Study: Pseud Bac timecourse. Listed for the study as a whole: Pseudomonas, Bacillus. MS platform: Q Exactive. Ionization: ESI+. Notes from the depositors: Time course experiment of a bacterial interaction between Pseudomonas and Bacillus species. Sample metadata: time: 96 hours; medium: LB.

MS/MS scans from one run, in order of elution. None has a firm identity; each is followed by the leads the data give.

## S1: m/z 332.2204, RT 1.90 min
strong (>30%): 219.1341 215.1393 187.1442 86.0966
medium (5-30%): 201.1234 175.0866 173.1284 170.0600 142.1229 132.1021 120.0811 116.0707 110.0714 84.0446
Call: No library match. No formula scored well. Small ions: 142.1229 C8H16NO+, 132.1021 C6H14NO2+, 120.0811 C8H10N+, 116.0707 C5H10NO2+, 110.0714 C5H8N3+, 86.0966 C5H12N+, 84.0446 C4H6NO+.

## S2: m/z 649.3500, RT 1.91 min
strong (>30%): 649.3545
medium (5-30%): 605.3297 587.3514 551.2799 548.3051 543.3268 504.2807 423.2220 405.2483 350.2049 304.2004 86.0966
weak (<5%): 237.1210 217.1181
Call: Ion formula probably C29H50N6NaO9+. This scan alone may not settle the call.
Assigned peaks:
  86.0966: C5H12N+
  237.1210: C10H18N2NaO3+
  304.2004: C15H27N3NaO2+
  423.2220: C18H32N4NaO6+
  548.3051: C25H43N5NaO7+
  551.2799: C23H40N6NaO8+ (C6H10O lost)
  587.3514: C28H48N6NaO6+ (CH2O3 lost)
  649.3545: C29H50N6NaO9+ precursor
Chance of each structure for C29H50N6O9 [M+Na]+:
  CCC(C)C(NC(=O)C1CCCN1C(=O)C(N)C(C)C)C(=O)NC(C(=O)N1CCCC1C(=O)NC(C(=O)O)C(C)O)C(C)O, p=0.12
  none of these, p=0.88

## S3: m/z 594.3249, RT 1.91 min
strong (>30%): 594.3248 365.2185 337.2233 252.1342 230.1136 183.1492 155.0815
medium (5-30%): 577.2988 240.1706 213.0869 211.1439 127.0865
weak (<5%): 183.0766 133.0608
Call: [M+H]+ of C27H43N7O8; a weak lead is CCC(C)C(NC(=O)C1CCCN1C(=O)CNC(=O)C1CCCN1)C(=O)N1CCCC1C(=O)NC(CC(N)=O)C(=O)O or something close to it.
Assigned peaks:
  127.0865: C6H11N2O+
  133.0608: C4H9N2O3+
  155.0815: C7H11N2O2+
  183.0766: C8H11N2O3+
  183.1492: C10H19N2O+
  211.1439: C11H19N2O2+
  213.0869: C9H13N2O4+
  230.1136: C9H16N3O4+
  240.1706: C12H22N3O2+
  252.1342: C12H18N3O3+
  577.2988: C27H41N6O8+ (NH3 lost)
  594.3248: C27H44N7O8+ precursor
Chance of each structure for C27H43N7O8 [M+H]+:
  CCC(C)C(NC(=O)C1CCCN1C(=O)CNC(=O)C1CCCN1)C(=O)N1CCCC1C(=O)NC(CC(N)=O)C(=O)O, p=0.70
  CC(C)CC(NC(=O)C1CCCN1C(=O)CNC(=O)C1CCCN1)C(=O)N1CCCC1C(=O)NC(CC(N)=O)C(=O)O (in silico), p=0.04
  none of these, p=0.26

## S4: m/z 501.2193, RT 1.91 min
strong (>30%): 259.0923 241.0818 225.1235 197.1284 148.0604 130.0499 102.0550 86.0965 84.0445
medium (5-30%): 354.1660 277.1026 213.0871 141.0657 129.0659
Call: C21H33N4O10+; most likely C21H32N4O10 as [M+H]+. No structure assigned.
Assigned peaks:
  84.0445: C4H6NO+
  86.0965: C5H12N+
  102.0550: C4H8NO2+
  129.0659: C5H9N2O2+
  130.0499: C5H8NO3+
  141.0657: C6H9N2O2+
  148.0604: C5H10NO4+
  197.1284: C10H17N2O2+
  213.0871: C9H13N2O4+
  225.1235: C11H17N2O3+
  241.0818: C10H13N2O5+
  259.0923: C10H15N2O6+
  277.1026: C10H17N2O7+
  354.1660: C16H24N3O6+
Chance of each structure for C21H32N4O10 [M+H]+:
  CC(C)CC(NC(=O)C1CCC(=O)N1)C(=O)NC(CCC(=O)O)C(=O)NC(CCC(=O)O)C(=O)O (in silico), p=0.13
  CCC(C)C(NC(=O)C1CCC(=O)N1)C(=O)NC(CCC(=O)O)C(=O)NC(CCC(=O)O)C(=O)O (in silico), p=0.05
  none of these, p=0.82

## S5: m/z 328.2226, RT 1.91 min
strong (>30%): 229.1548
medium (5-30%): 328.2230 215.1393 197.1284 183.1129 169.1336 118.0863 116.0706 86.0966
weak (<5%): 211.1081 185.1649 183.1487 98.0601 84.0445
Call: [M+H]+ of C16H29N3O4; a weak lead is Ile-Pro-Val, CCC(C)C(N)C(=O)N1CCCC1C(=O)NC(C(=O)O)C(C)C or something close to it.
Assigned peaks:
  86.0966: C5H12N+
  116.0706: C5H10NO2+
  118.0863: C5H12NO2+
  169.1336: C9H17N2O+
  183.1129: C9H15N2O2+
  185.1649: C10H21N2O+
  197.1284: C10H17N2O2+
  215.1393: C10H19N2O3+
  229.1548: C11H21N2O3+ (C5H9NO lost)
  328.2230: C16H30N3O4+ precursor
Chance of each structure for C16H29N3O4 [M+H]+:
  CCC(C)C(NC(=O)C1CCCN1C(=O)C(N)C(C)C)C(=O)O, p=0.29
  Diprotin B, CC(C)CC(NC(=O)C1CCCN1C(=O)C(N)C(C)C)C(=O)O, p=0.26
  Ile-Pro-Val, CCC(C)C(N)C(=O)N1CCCC1C(=O)NC(C(=O)O)C(C)C, p=0.05
  none of these, p=0.40

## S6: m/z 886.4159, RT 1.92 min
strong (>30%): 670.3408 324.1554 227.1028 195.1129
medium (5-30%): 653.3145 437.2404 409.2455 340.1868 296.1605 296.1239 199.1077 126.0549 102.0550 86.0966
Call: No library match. No formula scored well. Small ions: 126.0549 C6H8NO2+, 102.0550 C4H8NO2+, 86.0966 C5H12N+.

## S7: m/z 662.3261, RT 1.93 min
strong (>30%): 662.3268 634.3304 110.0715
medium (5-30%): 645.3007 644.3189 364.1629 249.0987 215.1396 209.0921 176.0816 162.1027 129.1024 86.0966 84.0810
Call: C29H44N9O9+; most likely C29H43N9O9 as [M+H]+. No structure assigned.
Assigned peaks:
  84.0810: C5H10N+
  86.0966: C5H12N+
  110.0715: C5H8N3+
  129.1024: C6H13N2O+
  162.1027: C9H12N3+
  176.0816: C9H10N3O+
  209.0921: C10H13N2O3+
  215.1396: C10H19N2O3+
  249.0987: C11H13N4O3+
  634.3304: C28H44N9O8+ (CO lost)
  645.3007: C29H41N8O9+ (NH3 lost)
  662.3268: C29H44N9O9+ precursor

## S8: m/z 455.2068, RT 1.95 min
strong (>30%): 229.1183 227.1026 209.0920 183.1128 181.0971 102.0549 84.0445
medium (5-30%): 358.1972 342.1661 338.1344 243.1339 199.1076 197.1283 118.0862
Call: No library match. No formula scored well. Small ions: 118.0862 C5H12NO2+, 102.0549 C4H8NO2+, 84.0445 C4H6NO+.

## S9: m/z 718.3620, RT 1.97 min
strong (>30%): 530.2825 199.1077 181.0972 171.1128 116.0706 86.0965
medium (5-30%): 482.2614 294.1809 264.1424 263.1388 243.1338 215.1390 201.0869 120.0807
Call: C30H52N7O13+; most likely C30H51N7O13 as [M+H]+. No structure assigned.
Assigned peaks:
  86.0965: C5H12N+
  116.0706: C5H10NO2+
  120.0807: C8H10N+
  171.1128: C8H15N2O2+
  181.0972: C9H13N2O2+
  199.1077: C9H15N2O3+
  201.0869: C8H13N2O4+
  215.1390: C10H19N2O3+
  243.1338: C11H19N2O4+
  263.1388: C14H19N2O3+
  264.1424: C7H18N7O4+
  294.1809: C15H24N3O3+

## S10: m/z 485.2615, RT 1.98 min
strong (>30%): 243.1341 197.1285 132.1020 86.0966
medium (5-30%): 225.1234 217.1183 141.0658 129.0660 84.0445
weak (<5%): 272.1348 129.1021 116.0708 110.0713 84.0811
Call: Ion formula probably C22H37N4O8+. Class: Carboxylic acids and derivatives.
Assigned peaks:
  84.0445: C4H6NO+
  86.0966: C5H12N+
  129.0660: C5H9N2O2+
  132.1020: C6H14NO2+
  141.0658: C6H9N2O2+
  197.1285: C10H17N2O2+
  217.1183: C9H17N2O4+
  225.1234: C11H17N2O3+
  243.1341: C11H19N2O4+

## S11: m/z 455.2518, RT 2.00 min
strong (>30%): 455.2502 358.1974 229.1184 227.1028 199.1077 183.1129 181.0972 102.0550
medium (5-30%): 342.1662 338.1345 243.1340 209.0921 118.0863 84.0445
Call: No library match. No formula scored well. Small ions: 118.0863 C5H12NO2+, 102.0550 C4H8NO2+, 84.0445 C4H6NO+.

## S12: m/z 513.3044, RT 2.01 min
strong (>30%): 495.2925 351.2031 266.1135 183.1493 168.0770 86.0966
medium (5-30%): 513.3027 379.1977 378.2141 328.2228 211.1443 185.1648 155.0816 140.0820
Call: Ion formula probably C23H41N6O7+. Another ion of the same compound would help confirm this.
Assigned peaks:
  86.0966: C5H12N+
  140.0820: C6H10N3O+
  155.0816: C7H11N2O2+
  168.0770: C7H10N3O2+
  183.1493: C10H19N2O+
  185.1648: C10H21N2O+
  211.1443: C11H19N2O2+
  266.1135: C12H16N3O4+
  328.2228: C16H30N3O4+
  351.2031: C17H27N4O4+
  378.2141: C18H28N5O4+
  379.1977: C18H27N4O5+
  495.2925: C23H39N6O6+ (H2O lost)
  513.3027: C23H41N6O7+ precursor

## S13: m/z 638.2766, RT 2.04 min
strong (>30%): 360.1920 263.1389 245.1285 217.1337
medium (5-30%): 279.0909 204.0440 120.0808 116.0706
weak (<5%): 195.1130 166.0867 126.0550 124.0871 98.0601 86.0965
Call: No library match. Candidate ion formulas, none certain: C26H44N3O15+ (score 0.36, explains 98%). Small ions: 120.0808 C8H10N+, 116.0706 C5H10NO2+.

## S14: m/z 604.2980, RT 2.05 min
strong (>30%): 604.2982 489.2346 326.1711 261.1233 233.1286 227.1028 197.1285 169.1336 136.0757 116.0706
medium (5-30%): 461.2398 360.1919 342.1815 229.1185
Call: Likely beta-casochemotide-1, CC(C)C(NC(=O)C1CCCN1C(=O)C(N)Cc1ccc(O)cc1)C(=O)NC(CCC(=O)O)C(=O)N1CCCC1C(=O)O or a close isomer (C29H41N5O9, [M+H]+).
Assigned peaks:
  116.0706: C5H10NO2+
  136.0757: C8H10NO+
  169.1336: C9H17N2O+
  197.1285: C10H17N2O2+
  227.1028: C10H15N2O4+
  229.1185: C10H17N2O4+
  233.1286: C13H17N2O2+
  261.1233: C14H17N2O3+
  326.1711: C15H24N3O5+
  342.1815: C19H24N3O3+
  360.1919: C19H26N3O4+
  461.2398: C23H33N4O6+
  489.2346: C24H33N4O7+
  604.2982: C29H42N5O9+ precursor
Chance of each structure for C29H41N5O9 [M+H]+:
  beta-casochemotide-1, CC(C)C(NC(=O)C1CCCN1C(=O)C(N)Cc1ccc(O)cc1)C(=O)NC(CCC(=O)O)C(=O)N1CCCC1C(=O)O, p=0.79
  none of these, p=0.21

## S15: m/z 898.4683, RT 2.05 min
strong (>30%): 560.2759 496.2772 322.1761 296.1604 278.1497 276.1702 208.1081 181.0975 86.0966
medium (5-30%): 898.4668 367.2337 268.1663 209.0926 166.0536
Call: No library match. No formula scored well. Small ions: 86.0966 C5H12N+.

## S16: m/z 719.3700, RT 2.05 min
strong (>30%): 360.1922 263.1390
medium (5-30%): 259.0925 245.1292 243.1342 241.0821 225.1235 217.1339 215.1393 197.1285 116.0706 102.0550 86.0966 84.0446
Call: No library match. No formula scored well. Small ions: 116.0706 C5H10NO2+, 102.0550 C4H8NO2+, 86.0966 C5H12N+, 84.0446 C4H6NO+.

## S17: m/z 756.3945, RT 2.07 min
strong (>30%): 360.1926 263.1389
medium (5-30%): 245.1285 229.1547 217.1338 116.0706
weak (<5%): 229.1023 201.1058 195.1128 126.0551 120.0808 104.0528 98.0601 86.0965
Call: Ion formula probably C37H54N7O10+. This scan alone may not settle the call.
Assigned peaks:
  116.0706: C5H10NO2+
  217.1338: C13H17N2O+
  229.1547: C11H21N2O3+
  245.1285: C14H17N2O2+
  263.1389: C14H19N2O3+

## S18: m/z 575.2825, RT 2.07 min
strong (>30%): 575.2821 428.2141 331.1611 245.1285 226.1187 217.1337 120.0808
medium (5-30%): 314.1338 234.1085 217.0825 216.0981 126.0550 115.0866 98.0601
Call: Likely NC(=O)CCC(NC(=O)C1CCCN1C(=O)C1CCCN1C(=O)C(N)Cc1ccccc1)C(=O)NC(CO)C(=O)O or a close isomer (C27H38N6O8, [M+H]+). Class: Polypeptides.
Assigned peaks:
  98.0601: C5H8NO+
  115.0866: C5H11N2O+
  120.0808: C8H10N+
  126.0550: C6H8NO2+
  216.0981: C8H14N3O4+
  217.1337: C13H17N2O+
  226.1187: C10H16N3O3+
  234.1085: C8H16N3O5+
  245.1285: C14H17N2O2+
  331.1611: C13H23N4O6+
  428.2141: C18H30N5O7+
  575.2821: C27H39N6O8+ precursor
Chance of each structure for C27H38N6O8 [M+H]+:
  NC(=O)CCC(NC(=O)C1CCCN1C(=O)C1CCCN1C(=O)C(N)Cc1ccccc1)C(=O)NC(CO)C(=O)O, p=0.79
  none of these, p=0.21

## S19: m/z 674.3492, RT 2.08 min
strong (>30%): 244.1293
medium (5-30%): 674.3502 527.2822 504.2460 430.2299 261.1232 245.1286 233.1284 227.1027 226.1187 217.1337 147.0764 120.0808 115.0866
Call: [M+H]+ of C32H47N7O9; a weak lead is CC(N)C(=O)NC(C(=O)N1CCCC1C(=O)NC(Cc1ccc(O)cc1)C(=O)N1CCCC1C(=O)NC(CCC(N)=O)C(=O)O)C(C)C or something close to it.
Assigned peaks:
  115.0866: C5H11N2O+
  120.0808: C8H10N+
  147.0764: C5H11N2O3+
  217.1337: C13H17N2O+
  226.1187: C10H16N3O3+
  227.1027: C10H15N2O4+
  233.1284: C13H17N2O2+
  244.1293: C10H18N3O4+
  245.1286: C14H17N2O2+
  261.1232: C14H17N2O3+
  430.2299: C18H32N5O7+
  504.2460: C24H34N5O7+
  527.2822: C23H39N6O8+
  674.3502: C32H48N7O9+ precursor

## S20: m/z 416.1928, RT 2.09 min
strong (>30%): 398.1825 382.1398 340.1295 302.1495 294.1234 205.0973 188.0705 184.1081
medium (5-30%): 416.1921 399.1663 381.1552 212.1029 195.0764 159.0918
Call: Likely NC(=O)CC(N)C(=O)N1CCCC1C(=O)NC(Cc1c[nH]c2ccccc12)C(=O)O or a close isomer (C20H25N5O5, [M+H]+).
Assigned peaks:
  159.0918: C10H11N2+
  184.1081: C8H14N3O2+
  188.0705: C11H10NO2+
  195.0764: C9H11N2O3+
  205.0973: C11H13N2O2+
  212.1029: C9H14N3O3+
  294.1234: C17H16N3O2+
  302.1495: C16H20N3O3+
  340.1295: C18H18N3O4+ (C2H8N2O lost)
  381.1552: C20H21N4O4+ (H2O + NH3 lost)
  398.1825: C20H24N5O4+ (H2O lost)
  399.1663: C20H23N4O5+ (NH3 lost)
  416.1921: C20H26N5O5+ precursor
Chance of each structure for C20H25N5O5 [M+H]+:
  NC(=O)CC(N)C(=O)N1CCCC1C(=O)NC(Cc1c[nH]c2ccccc12)C(=O)O, p=0.75
  none of these, p=0.25

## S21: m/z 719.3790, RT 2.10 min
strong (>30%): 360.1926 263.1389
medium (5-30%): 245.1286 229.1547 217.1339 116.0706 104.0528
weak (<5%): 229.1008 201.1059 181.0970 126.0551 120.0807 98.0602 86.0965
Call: The ion at 360.1926 would be the monomer if this is a proton-bound dimer. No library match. Candidate ion formulas, none certain: C34H59N2O12S+ (score 0.30, explains 100%). Small ions: 116.0706 C5H10NO2+.

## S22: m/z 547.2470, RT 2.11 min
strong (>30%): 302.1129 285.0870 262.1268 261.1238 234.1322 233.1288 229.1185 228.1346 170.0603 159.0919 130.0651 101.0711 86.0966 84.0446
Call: C23H36N6NaO8+; most likely C23H36N6O8 as [M+Na]+. No structure assigned. This scan alone may not settle the call.
Assigned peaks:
  84.0446: C4H6NO+
  86.0966: C5H12N+
  101.0711: C4H9N2O+
  130.0651: C9H8N+
  159.0919: C10H11N2+
  170.0603: C11H8NO+
  228.1346: C10H18N3O3+
  229.1185: C10H17N2O4+
  233.1288: C13H17N2O2+
  234.1322: C9H17N5NaO+
  261.1238: C14H17N2O3+
  302.1129: C15H16N3O4+

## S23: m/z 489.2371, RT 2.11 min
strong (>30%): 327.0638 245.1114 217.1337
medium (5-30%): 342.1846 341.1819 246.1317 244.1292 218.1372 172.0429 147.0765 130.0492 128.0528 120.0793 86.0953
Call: Ion formula probably C21H37N4O7S+. This scan alone may not settle the call.
Assigned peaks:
  128.0528: C6H10NS+
  130.0492: C5H8NO3+
  147.0765: C5H11N2O3+
  172.0429: C7H10NO2S+
  217.1337: C13H17N2O+
  244.1292: C10H18N3O4+
  245.1114: C14H17N2S+
  246.1317: C15H20NS+
  341.1819: C15H25N4O5+
  342.1846: C16H28N3O3S+

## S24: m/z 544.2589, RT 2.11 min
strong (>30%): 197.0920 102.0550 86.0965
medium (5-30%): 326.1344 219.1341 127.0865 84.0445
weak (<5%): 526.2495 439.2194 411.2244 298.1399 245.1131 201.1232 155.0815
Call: C23H38N5O10+; most likely C23H37N5O10 as [M+H]+. No structure assigned.
Assigned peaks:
  84.0445: C4H6NO+
  86.0965: C5H12N+
  102.0550: C4H8NO2+
  127.0865: C6H11N2O+
  155.0815: C7H11N2O2+
  197.0920: C9H13N2O3+
  201.1232: C9H17N2O3+
  219.1341: C9H19N2O4+
  245.1131: C10H17N2O5+
  298.1399: C13H20N3O5+
  326.1344: C14H20N3O6+

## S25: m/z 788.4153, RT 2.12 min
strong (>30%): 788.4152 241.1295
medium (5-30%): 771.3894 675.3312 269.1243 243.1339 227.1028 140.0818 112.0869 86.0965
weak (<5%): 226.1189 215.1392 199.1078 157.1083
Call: C33H58N9O13+; most likely C33H57N9O13 as [M+H]+. No structure assigned.
Assigned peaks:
  86.0965: C5H12N+
  112.0869: C5H10N3+
  140.0818: C6H10N3O+
  157.1083: C6H13N4O+
  199.1078: C9H15N2O3+
  215.1392: C10H19N2O3+
  226.1189: C10H16N3O3+
  227.1028: C10H15N2O4+
  241.1295: C10H17N4O3+
  675.3312: C27H47N8O12+
  771.3894: C33H55N8O13+ (NH3 lost)
  788.4152: C33H58N9O13+ precursor
Chance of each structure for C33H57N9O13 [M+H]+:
  CC(C)CC(NC(=O)C(CCC(=O)O)NC(=O)C(CCC(=O)O)NC(=O)C(CC(C)C)NC(=O)C(CCC(=O)O)NC(=O)C(N)CCCN=C(N)N)C(=O)O, p=0.19
  none of these, p=0.81

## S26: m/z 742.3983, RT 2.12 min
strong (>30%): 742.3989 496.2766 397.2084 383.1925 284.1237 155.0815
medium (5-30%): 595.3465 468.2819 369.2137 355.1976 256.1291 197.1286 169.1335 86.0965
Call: [M+H]+ of C33H55N7O12; a weak lead is CCC(C)C(NC(=O)C(CCC(=O)O)NC(=O)CNC(=O)C1CCCN1C(=O)C(N)C(C)C)C(=O)NC(C(=O)NC(CCC(=O)O)C(=O)O)C(C)C or something close to it.
Assigned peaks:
  86.0965: C5H12N+
  155.0815: C7H11N2O2+
  169.1335: C9H17N2O+
  197.1286: C10H17N2O2+
  256.1291: C11H18N3O4+
  284.1237: C12H18N3O5+
  369.2137: C17H29N4O5+
  742.3989: C33H56N7O12+ precursor
Chance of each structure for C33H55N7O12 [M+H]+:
  CCC(C)C(NC(=O)C(CCC(=O)O)NC(=O)CNC(=O)C1CCCN1C(=O)C(N)C(C)C)C(=O)NC(C(=O)NC(CCC(=O)O)C(=O)O)C(C)C, p=0.55
  CC(C)CC(NC(=O)C(CCC(=O)O)NC(=O)CNC(=O)C1CCCN1C(=O)C(N)C(C)C)C(=O)NC(C(=O)NC(CCC(=O)O)C(=O)O)C(C)C (in silico), p=0.03
  none of these, p=0.42

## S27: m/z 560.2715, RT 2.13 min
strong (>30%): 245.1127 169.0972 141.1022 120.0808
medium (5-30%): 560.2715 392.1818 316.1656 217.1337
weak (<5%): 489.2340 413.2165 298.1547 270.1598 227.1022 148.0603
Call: Likely CC(N)C(=O)N1CCCC1C(=O)NC(Cc1ccccc1)C(=O)N1CCCC1C(=O)NC(CCC(=O)O)C(=O)O or a close isomer (C27H37N5O8, [M+H]+).
Assigned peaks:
  120.0808: C8H10N+
  141.1022: C7H13N2O+
  169.0972: C8H13N2O2+
  217.1337: C13H17N2O+
  245.1127: C10H17N2O5+
  316.1656: C17H22N3O3+
  392.1818: C19H26N3O6+
  560.2715: C27H38N5O8+ precursor
Chance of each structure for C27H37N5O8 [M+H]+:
  CC(N)C(=O)N1CCCC1C(=O)NC(Cc1ccccc1)C(=O)N1CCCC1C(=O)NC(CCC(=O)O)C(=O)O, p=0.77
  none of these, p=0.23

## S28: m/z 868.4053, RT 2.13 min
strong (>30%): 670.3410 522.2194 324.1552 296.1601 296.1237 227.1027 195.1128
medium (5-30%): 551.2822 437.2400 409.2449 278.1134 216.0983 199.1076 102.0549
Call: C37H58N9O15+; most likely C37H57N9O15 as [M+H]+. No structure assigned.
Assigned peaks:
  102.0549: C4H8NO2+
  195.1128: C10H15N2O2+
  199.1076: C9H15N2O3+
  216.0983: C8H14N3O4+
  227.1027: C10H15N2O4+
  278.1134: C13H16N3O4+
  296.1237: C13H18N3O5+
  296.1601: C14H22N3O4+
  324.1552: C15H22N3O5+

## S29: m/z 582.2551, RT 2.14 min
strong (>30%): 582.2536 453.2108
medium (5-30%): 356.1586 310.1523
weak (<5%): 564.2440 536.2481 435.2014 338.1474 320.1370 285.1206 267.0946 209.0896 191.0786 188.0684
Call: Likely CC(N)C(=O)N1CCCC1C(=O)NC(Cc1ccccc1)C(=O)N1CCCC1C(=O)NC(CCC(=O)O)C(=O)O or a close isomer (C27H37N5O8, [M+Na]+).
Assigned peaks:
  188.0684: C9H11NNaO2+
  209.0896: C8H14N2NaO3+
  320.1370: C17H19N3NaO2+
  356.1586: C17H23N3NaO4+
  453.2108: C22H30N4NaO5+
  536.2481: C26H35N5NaO6+ (CH2O2 lost)
  564.2440: C27H35N5NaO7+ (H2O lost)
  582.2536: C27H37N5NaO8+ precursor
Chance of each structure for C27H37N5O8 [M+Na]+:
  CC(N)C(=O)N1CCCC1C(=O)NC(Cc1ccccc1)C(=O)N1CCCC1C(=O)NC(CCC(=O)O)C(=O)O, p=0.74
  none of these, p=0.26
